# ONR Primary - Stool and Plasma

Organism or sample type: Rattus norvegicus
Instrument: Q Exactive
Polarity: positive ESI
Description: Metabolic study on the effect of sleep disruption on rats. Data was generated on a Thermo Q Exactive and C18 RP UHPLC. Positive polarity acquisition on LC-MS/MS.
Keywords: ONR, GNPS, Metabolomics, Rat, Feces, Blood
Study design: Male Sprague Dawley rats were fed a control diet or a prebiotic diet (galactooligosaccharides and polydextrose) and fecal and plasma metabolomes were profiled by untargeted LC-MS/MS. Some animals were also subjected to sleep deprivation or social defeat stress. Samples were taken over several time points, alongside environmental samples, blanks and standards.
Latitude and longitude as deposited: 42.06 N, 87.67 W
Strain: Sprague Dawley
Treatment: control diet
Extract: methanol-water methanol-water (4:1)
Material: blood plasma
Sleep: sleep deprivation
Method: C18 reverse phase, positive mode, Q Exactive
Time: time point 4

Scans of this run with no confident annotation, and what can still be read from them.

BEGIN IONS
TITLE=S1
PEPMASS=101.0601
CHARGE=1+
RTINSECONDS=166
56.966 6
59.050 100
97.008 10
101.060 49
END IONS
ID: Likely formula C5H8O2 ([M+H]+, ion C5H9O2+). Confidence 0.83.
Peaks:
101.060: C5H9O2+ precursor
59.050: C3H7O+ (loss of C2H2O)
Structure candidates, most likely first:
Acetylacetone, CC(=O)CC(C)=O as [M+H]+ (0.37)
3-hydroxyisovaleric acid, CC(C)(O)CC(=O)O as [M+H-H2O]+ (0.04)
Isopropenyl acetate, C=C(C)OC(C)=O as [M+H]+ (0.04)
other (0.55)

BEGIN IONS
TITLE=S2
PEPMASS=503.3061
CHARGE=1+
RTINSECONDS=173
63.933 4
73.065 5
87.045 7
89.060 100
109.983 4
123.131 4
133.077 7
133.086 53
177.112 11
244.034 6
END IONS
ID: Likely undecaethylene glycol, OCCOCCOCCOCCOCCOCCOCCOCCOCCOCCOCCO (C22H46O12, [M+H]+). Class: Organooxygen compounds. Confidence 0.85.
Peaks:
177.112: C8H17O4+ (piece *CCOCCOCCOCCO)
133.086: C6H13O3+ (piece *CCOCCOCCO)
89.060: C4H9O2+ (piece *CCOCCO)
87.045: C4H7O2+
73.065: C4H9O+
Structure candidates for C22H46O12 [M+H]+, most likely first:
undecaethylene glycol, OCCOCCOCCOCCOCCOCCOCCOCCOCCOCCOCCO (0.85)
other (0.15)

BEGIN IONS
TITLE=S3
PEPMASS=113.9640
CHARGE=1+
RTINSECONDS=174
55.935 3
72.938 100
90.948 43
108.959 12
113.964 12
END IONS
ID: Reads as iron adduct ion (FeC2H4NO+). Confidence 0.97.

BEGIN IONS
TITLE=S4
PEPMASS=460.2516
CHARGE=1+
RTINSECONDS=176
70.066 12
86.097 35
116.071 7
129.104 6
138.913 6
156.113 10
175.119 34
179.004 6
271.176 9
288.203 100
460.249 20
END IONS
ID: Likely formula C18H33N7O7 ([M+H]+, ion C18H34N7O7+). Class: Polypeptides. Confidence 0.74.
Peaks:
460.249: C18H34N7O7+ precursor
288.203: C12H26N5O3+
175.119: C6H15N4O2+
156.113: C7H14N3O+
116.071: C5H10NO2+
86.097: C5H12N+
70.066: C4H8N+

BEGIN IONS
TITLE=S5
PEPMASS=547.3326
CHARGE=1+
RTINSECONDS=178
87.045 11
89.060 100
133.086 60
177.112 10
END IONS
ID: Likely dodecaethylene glycol, OCCOCCOCCOCCOCCOCCOCCOCCOCCOCCOCCOCCO (C24H50O13, [M+H]+). Class: Organooxygen compounds. Confidence 0.84.
Peaks:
177.112: C8H17O4+ (piece *CCOCCOCCOCCO)
133.086: C6H13O3+ (piece *CCOCCOCCO)
89.060: C4H9O2+ (piece *CCOCCO)
87.045: C4H7O2+
Structure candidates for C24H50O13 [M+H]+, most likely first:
dodecaethylene glycol, OCCOCCOCCOCCOCCOCCOCCOCCOCCOCCOCCOCCO (0.84)
other (0.16)

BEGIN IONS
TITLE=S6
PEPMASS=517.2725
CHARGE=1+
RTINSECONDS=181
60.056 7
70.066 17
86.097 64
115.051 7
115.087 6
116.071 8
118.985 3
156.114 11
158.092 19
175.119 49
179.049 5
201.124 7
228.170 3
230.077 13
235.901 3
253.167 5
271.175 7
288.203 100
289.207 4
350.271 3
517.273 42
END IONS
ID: Likely formula C20H36N8O8 ([M+H]+, ion C20H37N8O8+). Class: Polypeptides. Confidence 0.84.
Peaks:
517.273: C20H37N8O8+ precursor
288.203: C12H26N5O3+
253.167: C12H21N4O2+
230.077: C8H12N3O5+
201.124: C9H17N2O3+
179.049: C13H7O+
175.119: C6H15N4O2+
158.092: C6H12N3O2+
156.114: C7H14N3O+
116.071: C5H10NO2+
115.087: C5H11N2O+
115.051: C4H7N2O2+
86.097: C5H12N+
70.066: C4H8N+

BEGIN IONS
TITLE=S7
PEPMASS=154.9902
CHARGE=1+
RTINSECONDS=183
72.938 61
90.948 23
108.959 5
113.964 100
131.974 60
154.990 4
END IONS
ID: Reads as inorganic or metal-containing ion. Confidence 0.80.

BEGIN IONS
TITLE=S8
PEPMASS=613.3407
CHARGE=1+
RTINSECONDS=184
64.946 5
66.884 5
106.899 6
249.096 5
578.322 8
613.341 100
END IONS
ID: Composition C26H54NaO14+; not identified further. Another ion of the same compound would help confirm this.

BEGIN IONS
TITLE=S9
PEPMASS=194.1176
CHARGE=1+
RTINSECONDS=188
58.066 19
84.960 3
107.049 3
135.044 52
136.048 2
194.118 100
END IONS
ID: [M]+ of C11H16NO2; best candidate, uncertain: (4-carboxyphenyl)methyl-trimethylazanium, C[N+](C)(C)Cc1ccc(C(=O)O)cc1. Confidence 0.58.
Peaks:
194.118: C11H16NO2+ precursor
135.044: C8H7O2+ (loss of C3H9N)
107.049: C7H7O+ (loss of C4H9NO)
58.066: C3H8N+
Structure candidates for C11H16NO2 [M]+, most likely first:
(4-carboxyphenyl)methyl-trimethylazanium, C[N+](C)(C)Cc1ccc(C(=O)O)cc1 (0.58)
(3-carboxyphenyl)methyl-trimethylazanium, C[N+](C)(C)Cc1cccc(C(=O)O)c1 (0.06)
other (0.36)

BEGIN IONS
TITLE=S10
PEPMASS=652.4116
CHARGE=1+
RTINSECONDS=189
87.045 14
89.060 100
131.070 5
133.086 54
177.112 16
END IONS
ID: Likely HO-PEG14-OH, OCCOCCOCCOCCOCCOCCOCCOCCOCCOCCOCCOCCOCCOCCO (C28H58O15, [M+NH4]+). Class: Organooxygen compounds. Confidence 0.86.
Peaks:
177.112: C8H17O4+ (piece *CCOCCOCCOCCO)
133.086: C6H13O3+ (piece *CCOCCOCCO)
131.070: C6H11O3+
89.060: C4H9O2+ (piece *CCOCCO)
87.045: C4H7O2+
Structure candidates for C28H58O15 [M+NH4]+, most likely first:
HO-PEG14-OH, OCCOCCOCCOCCOCCOCCOCCOCCOCCOCCOCCOCCOCCOCCO (0.86)
other (0.14)

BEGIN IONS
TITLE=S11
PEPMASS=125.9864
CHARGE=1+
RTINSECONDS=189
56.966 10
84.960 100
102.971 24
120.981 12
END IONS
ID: Reads as calcium adduct ion (CaC3H4NO2+). Confidence 0.65.

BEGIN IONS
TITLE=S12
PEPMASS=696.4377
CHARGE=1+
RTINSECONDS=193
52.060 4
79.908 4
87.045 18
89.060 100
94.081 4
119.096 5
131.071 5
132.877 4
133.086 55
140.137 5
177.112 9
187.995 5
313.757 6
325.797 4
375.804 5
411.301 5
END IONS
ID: Likely HO-PEG15-OH, OCCOCCOCCOCCOCCOCCOCCOCCOCCOCCOCCOCCOCCOCCOCCO (C30H62O16, [M+NH4]+). Class: Organooxygen compounds. Confidence 0.87.
Peaks:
177.112: C8H17O4+ (piece *CCOCCOCCOCCO)
133.086: C6H13O3+ (piece *CCOCCOCCO)
131.071: C6H11O3+
89.060: C4H9O2+ (piece *CCOCCO)
87.045: C4H7O2+
Structure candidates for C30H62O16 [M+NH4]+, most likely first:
HO-PEG15-OH, OCCOCCOCCOCCOCCOCCOCCOCCOCCOCCOCCOCCOCCOCCOCCO (0.87)
other (0.13)

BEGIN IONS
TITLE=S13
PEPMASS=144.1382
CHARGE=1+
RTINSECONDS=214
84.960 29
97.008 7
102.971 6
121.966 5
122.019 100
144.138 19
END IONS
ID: Composition C8H18NO+; not identified further. Much of the strong signal is not assigned to this ion.

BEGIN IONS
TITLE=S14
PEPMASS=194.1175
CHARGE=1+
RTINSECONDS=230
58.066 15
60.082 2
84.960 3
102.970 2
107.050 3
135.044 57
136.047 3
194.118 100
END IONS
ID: [M]+ of C11H16NO2; best candidate, uncertain: (4-carboxyphenyl)methyl-trimethylazanium, C[N+](C)(C)Cc1ccc(C(=O)O)cc1. Confidence 0.57.
Peaks:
194.118: C11H16NO2+ precursor
135.044: C8H7O2+ (loss of C3H9N)
107.050: C7H7O+ (loss of C4H9NO)
58.066: C3H8N+
Structure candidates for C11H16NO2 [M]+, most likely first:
(4-carboxyphenyl)methyl-trimethylazanium, C[N+](C)(C)Cc1ccc(C(=O)O)cc1 (0.57)
(3-carboxyphenyl)methyl-trimethylazanium, C[N+](C)(C)Cc1cccc(C(=O)O)c1 (0.06)
other (0.37)

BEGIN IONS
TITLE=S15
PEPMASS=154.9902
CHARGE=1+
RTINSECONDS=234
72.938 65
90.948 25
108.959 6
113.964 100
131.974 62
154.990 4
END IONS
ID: Reads as inorganic or metal-containing ion. Confidence 0.80.

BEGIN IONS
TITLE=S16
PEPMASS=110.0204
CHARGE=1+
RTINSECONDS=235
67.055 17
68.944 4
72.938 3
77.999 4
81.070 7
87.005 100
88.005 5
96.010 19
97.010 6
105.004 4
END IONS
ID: Reads as magnesium adduct ion (MgC2H4N3O+). A better scan would help confirm this. Confidence 0.90.
